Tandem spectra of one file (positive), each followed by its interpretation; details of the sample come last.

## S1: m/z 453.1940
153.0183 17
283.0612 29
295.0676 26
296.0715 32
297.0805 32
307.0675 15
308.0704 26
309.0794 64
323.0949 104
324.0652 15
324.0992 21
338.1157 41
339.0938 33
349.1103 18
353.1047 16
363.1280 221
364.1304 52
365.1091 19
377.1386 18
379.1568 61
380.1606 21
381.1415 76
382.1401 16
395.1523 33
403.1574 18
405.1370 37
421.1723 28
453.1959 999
Likely metal adduct ion. Estimated probability 0.64. It comes off at 220 s.

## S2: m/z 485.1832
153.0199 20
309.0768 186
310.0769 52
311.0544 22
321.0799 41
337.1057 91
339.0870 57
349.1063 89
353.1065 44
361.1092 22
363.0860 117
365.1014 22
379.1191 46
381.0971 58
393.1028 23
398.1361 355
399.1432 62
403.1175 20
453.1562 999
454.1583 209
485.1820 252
Likely metal adduct ion. Estimated probability 0.55. It comes off at 190 s.

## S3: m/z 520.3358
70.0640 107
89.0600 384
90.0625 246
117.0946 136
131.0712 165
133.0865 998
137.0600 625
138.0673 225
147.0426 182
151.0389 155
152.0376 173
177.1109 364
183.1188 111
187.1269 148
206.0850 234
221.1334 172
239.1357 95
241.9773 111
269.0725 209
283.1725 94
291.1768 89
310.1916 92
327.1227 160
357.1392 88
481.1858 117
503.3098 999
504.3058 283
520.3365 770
Tentative composition C22H50NO12+. Class: Organooxygen compounds. Estimated probability 0.80. It comes off at 124 s.
Annotated peaks: m/z 89.0600 C4H9O2+; m/z 131.0712 C6H11O3+; m/z 133.0865 C6H13O3+; m/z 137.0600 C8H9O2+; m/z 147.0426 C9H7O2+; m/z 151.0389 C8H7O3+; m/z 177.1109 C8H17O4+; m/z 183.1188 C14H15+; m/z 221.1334 C17H17+; m/z 503.3098 C22H47O12+ (NH3 lost); m/z 504.3058 C21H46NO12+ (CH4 lost); m/z 520.3365 precursor

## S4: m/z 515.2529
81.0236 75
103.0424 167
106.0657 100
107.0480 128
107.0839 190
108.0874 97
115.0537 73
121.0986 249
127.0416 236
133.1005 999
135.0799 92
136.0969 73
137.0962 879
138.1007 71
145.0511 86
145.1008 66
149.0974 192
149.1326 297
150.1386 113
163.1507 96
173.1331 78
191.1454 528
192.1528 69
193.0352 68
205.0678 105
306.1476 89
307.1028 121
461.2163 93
Tentative composition C25H39O11+. Estimated probability 0.80. It comes off at 145 s.
Annotated peaks: m/z 107.0480 C7H7O+; m/z 107.0839 C8H11+; m/z 115.0537 C9H7+; m/z 133.1005 C10H13+; m/z 135.0799 C9H11O+; m/z 137.0962 C9H13O+; m/z 145.0511 C6H9O4+; m/z 145.1008 C11H13+; m/z 149.0974 C10H13O+; m/z 149.1326 C11H17+; m/z 173.1331 C13H17+; m/z 191.1454 C13H19O+; m/z 193.0352 C6H9O7+; m/z 307.1028 C12H19O9+; m/z 461.2163 C25H33O8+ (3 H2O lost)

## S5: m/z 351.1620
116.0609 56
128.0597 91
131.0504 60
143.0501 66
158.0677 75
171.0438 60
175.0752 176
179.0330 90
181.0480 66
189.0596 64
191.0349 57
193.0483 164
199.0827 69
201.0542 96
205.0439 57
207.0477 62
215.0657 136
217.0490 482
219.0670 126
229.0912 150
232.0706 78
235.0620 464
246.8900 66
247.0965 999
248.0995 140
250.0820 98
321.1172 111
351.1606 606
Tentative composition C22H23O4+. Class: Flavonoids. Estimated probability 0.66. It comes off at 233 s.
Annotated peaks: m/z 131.0504 C9H7O+; m/z 143.0501 C10H7O+; m/z 171.0438 C11H7O2+; m/z 175.0752 C11H11O2+; m/z 179.0330 C9H7O4+; m/z 181.0480 C9H9O4+; m/z 191.0349 C10H7O4+; m/z 193.0483 C10H9O4+; m/z 201.0542 C12H9O3+; m/z 217.0490 C12H9O4+; m/z 219.0670 C12H11O4+; m/z 247.0965 C14H15O4+; m/z 351.1606 precursor
Structure candidates for C22H24O5 [M+H-H2O]+, most likely first: 30% COc1cc(OC)c2c(c1C=CC(C)(C)O)OC(c1ccccc1)CC2=O; 70% none of these

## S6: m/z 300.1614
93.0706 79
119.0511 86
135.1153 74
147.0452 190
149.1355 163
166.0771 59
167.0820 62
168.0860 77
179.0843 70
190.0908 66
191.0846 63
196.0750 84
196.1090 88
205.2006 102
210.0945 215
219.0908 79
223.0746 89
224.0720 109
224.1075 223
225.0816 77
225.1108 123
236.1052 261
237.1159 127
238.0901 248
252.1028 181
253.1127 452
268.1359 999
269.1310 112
C18H22NO3+; most likely C18H21NO3 as [M+H]+. No structure assigned. Estimated probability 0.83. It comes off at 109 s.
Annotated peaks: m/z 93.0706 C7H9+; m/z 135.1153 C10H15+; m/z 147.0452 C9H7O2+; m/z 179.0843 C14H11+; m/z 191.0846 C15H11+; m/z 196.0750 C13H10NO+; m/z 223.0746 C15H11O2+ (C3H11NO lost); m/z 224.1075 C15H14NO+ (C3H8O2 lost); m/z 236.1052 C16H14NO+ (C2H8O2 lost); m/z 252.1028 C16H14NO2+ (C2H8O lost); m/z 268.1359 C17H18NO2+ (CH4O lost)
Structure candidates for C18H21NO3 [M+H]+, most likely first: 24% Erysodine, COc1cc2c(cc1O)CCN1CC=C3C=CC(OC)CC321; 76% none of these

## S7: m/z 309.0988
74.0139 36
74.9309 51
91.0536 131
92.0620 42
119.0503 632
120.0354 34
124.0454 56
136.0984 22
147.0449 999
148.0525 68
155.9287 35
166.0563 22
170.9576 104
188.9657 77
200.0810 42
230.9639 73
[M+H-H2O]+ of C15H18O8; a weak lead is O=C(C=Cc1ccc(O)cc1)OC1C(O)OC(CO)C(O)C1O or something close to it. Class: Cinnamic acids and derivatives. Estimated probability 0.50. It comes off at 116 s.
Annotated peaks: m/z 91.0536 C7H7+; m/z 119.0503 C8H7O+; m/z 147.0449 C9H7O2+

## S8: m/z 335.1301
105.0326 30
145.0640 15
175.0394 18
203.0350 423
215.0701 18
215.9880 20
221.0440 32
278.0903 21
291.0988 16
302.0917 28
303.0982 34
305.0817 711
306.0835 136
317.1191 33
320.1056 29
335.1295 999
Likely Isopongaflavone, COc1cc2c(c3oc(-c4ccccc4)cc(=O)c13)C=CC(C)(C)O2 or a close isomer (C21H18O4, [M+H]+). Estimated probability 0.70. It comes off at 239 s.
Annotated peaks: m/z 105.0326 C7H5O+; m/z 203.0350 C11H7O4+; m/z 303.0982 C20H15O3+ (CH4O lost); m/z 305.0817 C19H13O4+ (C2H6 lost); m/z 317.1191 C21H17O3+ (H2O lost); m/z 335.1295 precursor

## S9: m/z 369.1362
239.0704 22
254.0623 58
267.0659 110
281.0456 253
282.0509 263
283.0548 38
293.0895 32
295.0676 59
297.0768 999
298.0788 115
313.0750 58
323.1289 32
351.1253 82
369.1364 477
C21H21O6+; most likely C21H20O6 as [M+H]+. No structure assigned. Estimated probability 0.76. It comes off at 156 s.
Annotated peaks: m/z 267.0659 C16H11O4+; m/z 281.0456 C16H9O5+ (C5H12O lost); m/z 297.0768 C17H13O5+ (C4H8O lost); m/z 351.1253 C21H19O5+ (H2O lost); m/z 369.1364 precursor

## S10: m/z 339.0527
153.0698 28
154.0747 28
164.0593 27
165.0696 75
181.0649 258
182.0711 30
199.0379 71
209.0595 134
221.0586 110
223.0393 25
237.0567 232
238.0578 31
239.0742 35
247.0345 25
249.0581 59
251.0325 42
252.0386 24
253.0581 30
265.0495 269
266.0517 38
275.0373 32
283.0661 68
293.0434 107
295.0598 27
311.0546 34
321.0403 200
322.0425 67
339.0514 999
C18H11O7+; most likely C18H10O7 as [M+H]+. No structure assigned. Estimated probability 0.82. It comes off at 129 s.
Annotated peaks: m/z 199.0379 C12H7O3+; m/z 209.0595 C14H9O2+; m/z 221.0586 C15H9O2+; m/z 237.0567 C15H9O3+; m/z 265.0495 C16H9O4+ (C2H2O3 lost); m/z 293.0434 C17H9O5+ (CH2O2 lost); m/z 295.0598 C17H11O5+ (CO2 lost); m/z 311.0546 C17H11O6+ (CO lost); m/z 339.0514 precursor
Structure candidates for C18H10O7 [M+H]+, most likely first: 4% O=c1ccc2ccc(O)c(-c3cc4cc(O)c(O)cc4oc3=O)c2o1 (in silico); 4% O=c1ccc2cc(-c3c(O)c(O)cc4ccc(=O)oc34)c(O)cc2o1 (in silico); 3% O=c1ccc2ccc(O)c(-c3c(O)c(O)cc4ccc(=O)oc34)c2o1 (in silico); 89% none of these

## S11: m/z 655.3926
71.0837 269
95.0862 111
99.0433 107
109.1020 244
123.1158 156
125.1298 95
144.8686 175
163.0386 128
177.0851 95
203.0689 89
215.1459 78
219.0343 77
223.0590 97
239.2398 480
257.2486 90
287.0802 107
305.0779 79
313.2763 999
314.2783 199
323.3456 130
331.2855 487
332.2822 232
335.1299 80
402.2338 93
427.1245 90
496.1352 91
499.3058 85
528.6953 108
Tentative composition C31H59O14+. Estimated probability 0.75. It comes off at 226 s.
Annotated peaks: m/z 71.0837 C5H11+; m/z 95.0862 C7H11+; m/z 99.0433 C5H7O2+; m/z 109.1020 C8H13+; m/z 123.1158 C9H15+; m/z 163.0386 C9H7O3+; m/z 203.0689 C12H11O3+; m/z 219.0343 C4H11O10+; m/z 223.0590 C11H11O5+; m/z 239.2398 C16H31O+; m/z 257.2486 C16H33O2+; m/z 305.0779 C19H13O4+; m/z 313.2763 C19H37O3+; m/z 331.2855 C19H39O4+; m/z 499.3058 C23H47O11+

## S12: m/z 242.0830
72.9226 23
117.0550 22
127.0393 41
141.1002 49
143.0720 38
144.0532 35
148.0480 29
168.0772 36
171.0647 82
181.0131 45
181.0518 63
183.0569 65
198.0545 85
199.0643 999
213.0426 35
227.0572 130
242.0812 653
C14H12NO3+; most likely C14H11NO3 as [M+H]+. No structure assigned. Estimated probability 0.84. It comes off at 183 s.
Annotated peaks: m/z 127.0393 C6H7O3+; m/z 198.0545 C12H8NO2+ (C2H4O lost); m/z 242.0812 precursor

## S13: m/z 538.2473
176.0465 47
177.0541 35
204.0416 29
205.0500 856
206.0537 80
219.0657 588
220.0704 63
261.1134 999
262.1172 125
[2M+NH4]+ of C15H16O4; best candidate, uncertain: 8-hydroxy-7-methoxy-3-(2-methylbut-3-en-2-yl)chromen-2-one, C=CC(C)(C)c1cc2ccc(OC)c(O)c2oc1=O. This ion alone may not settle the call. Estimated probability 0.67. It comes off at 198 s.
Annotated peaks: m/z 205.0500 C11H9O4+; m/z 219.0657 C12H11O4+; m/z 261.1134 C15H17O4+

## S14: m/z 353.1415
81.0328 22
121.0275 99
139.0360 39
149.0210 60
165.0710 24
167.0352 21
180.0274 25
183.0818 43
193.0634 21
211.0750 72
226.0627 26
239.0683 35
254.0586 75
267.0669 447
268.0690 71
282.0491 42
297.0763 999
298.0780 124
C21H21O5+; most likely C21H20O5 as [M+H]+. No structure assigned. Estimated probability 0.89. It comes off at 240 s.
Annotated peaks: m/z 121.0275 C7H5O2+; m/z 183.0818 C13H11O+; m/z 211.0750 C14H11O2+; m/z 267.0669 C16H11O4+ (C5H10O lost); m/z 297.0763 C17H13O5+ (C4H8 lost)
Structure candidates for C21H20O5 [M+H]+, most likely first: 6% Gancaonin G, COc1cc2occ(-c3ccc(O)cc3)c(=O)c2c(O)c1CC=C(C)C; 4% Gancaonin A, COc1ccc(-c2coc3cc(O)c(CC=C(C)C)c(O)c3c2=O)cc1; 90% none of these

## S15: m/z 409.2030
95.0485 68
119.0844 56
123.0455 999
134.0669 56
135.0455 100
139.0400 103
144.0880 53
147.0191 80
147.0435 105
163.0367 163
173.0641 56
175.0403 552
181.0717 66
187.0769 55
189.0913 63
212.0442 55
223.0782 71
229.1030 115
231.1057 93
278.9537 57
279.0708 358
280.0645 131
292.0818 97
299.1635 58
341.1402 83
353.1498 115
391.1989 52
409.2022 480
[M+H]+ of C25H28O5; best candidate, uncertain: CC(C)=CCc1cc2c(c(CC=C(C)C)c1O)OCC(c1ccc(O)cc1O)C2=O. Class: Isoflavonoids. Estimated probability 0.53. It comes off at 220 s.
Annotated peaks: m/z 95.0485 C6H7O+; m/z 119.0844 C9H11+; m/z 123.0455 C7H7O2+; m/z 135.0455 C8H7O2+; m/z 139.0400 C7H7O3+; m/z 147.0435 C9H7O2+; m/z 175.0403 C10H7O3+; m/z 187.0769 C12H11O2+; m/z 189.0913 C12H13O2+; m/z 229.1030 C18H13+; m/z 299.1635 C19H23O3+; m/z 341.1402 C20H21O5+ (C5H8 lost); m/z 409.2022 precursor
Structure candidates for C25H28O5 [M+H]+, most likely first: 53% CC(C)=CCc1cc2c(c(CC=C(C)C)c1O)OCC(c1ccc(O)cc1O)C2=O; 6% CC(C)=CCc1c(O)ccc(C2COc3c(ccc(O)c3CC=C(C)C)C2=O)c1O; 4% CC(C)=CCc1cc2c(cc1O)OCC(c1ccc(O)c(CC=C(C)C)c1O)C2=O; 37% none of these

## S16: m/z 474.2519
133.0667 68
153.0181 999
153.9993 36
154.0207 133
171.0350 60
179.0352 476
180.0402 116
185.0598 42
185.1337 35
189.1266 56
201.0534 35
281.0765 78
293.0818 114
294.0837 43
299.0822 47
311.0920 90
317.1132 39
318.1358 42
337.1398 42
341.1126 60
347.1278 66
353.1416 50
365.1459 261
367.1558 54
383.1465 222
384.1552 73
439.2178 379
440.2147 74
Tentative composition C26H36NO7+. Estimated probability 0.52. It comes off at 207 s.
Annotated peaks: m/z 133.0667 C9H9O+; m/z 153.0181 C7H5O4+; m/z 179.0352 C9H7O4+; m/z 185.0598 C12H9O2+; m/z 189.1266 C13H17O+; m/z 318.1358 C17H20NO5+

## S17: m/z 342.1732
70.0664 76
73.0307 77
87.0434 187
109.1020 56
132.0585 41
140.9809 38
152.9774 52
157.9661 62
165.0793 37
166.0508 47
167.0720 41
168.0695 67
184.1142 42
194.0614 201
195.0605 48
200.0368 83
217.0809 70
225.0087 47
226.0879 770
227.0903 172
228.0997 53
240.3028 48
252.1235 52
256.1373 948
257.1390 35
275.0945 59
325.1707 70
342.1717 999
Tentative composition C20H24NO4+. Estimated probability 0.58. It comes off at 147 s.
Annotated peaks: m/z 70.0664 C4H8N+; m/z 87.0434 C4H7O2+; m/z 109.1020 C8H13+; m/z 166.0508 C8H8NO3+; m/z 167.0720 C9H11O3+; m/z 184.1142 C13H14N+; m/z 194.0614 C13H8NO+; m/z 226.0879 C14H12NO2+; m/z 228.0997 C14H14NO2+; m/z 252.1235 C13H18NO4+ (C7H6 lost); m/z 342.1717 precursor

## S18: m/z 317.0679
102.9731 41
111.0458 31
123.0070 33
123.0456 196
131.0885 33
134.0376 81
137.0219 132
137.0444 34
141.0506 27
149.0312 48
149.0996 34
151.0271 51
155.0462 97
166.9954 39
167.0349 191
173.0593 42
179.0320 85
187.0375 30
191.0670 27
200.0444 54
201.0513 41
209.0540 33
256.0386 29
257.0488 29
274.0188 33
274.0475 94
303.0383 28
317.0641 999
Tentative composition C16H13O7+. It comes off at 181 s.

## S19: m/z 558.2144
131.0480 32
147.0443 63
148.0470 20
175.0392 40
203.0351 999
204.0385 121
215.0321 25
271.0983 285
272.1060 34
[2M+NH4]+ of C16H14O4; a weak lead is Imperatorin, CC(C)=CCOc1c2occc2cc2ccc(=O)oc12 or something close to it. This ion alone may not settle the call. Estimated probability 0.55. It comes off at 211 s.
Annotated peaks: m/z 147.0443 C9H7O2+; m/z 175.0392 C10H7O3+; m/z 203.0351 C11H7O4+; m/z 271.0983 C16H15O4+

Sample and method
MS platform: Maxis II HD Bruker q-TOF
Material: 5-(hydroxymethyl)-2-(2-hydroxy-6-methylheptan-2-yl)phenol
Run type: standard
Project: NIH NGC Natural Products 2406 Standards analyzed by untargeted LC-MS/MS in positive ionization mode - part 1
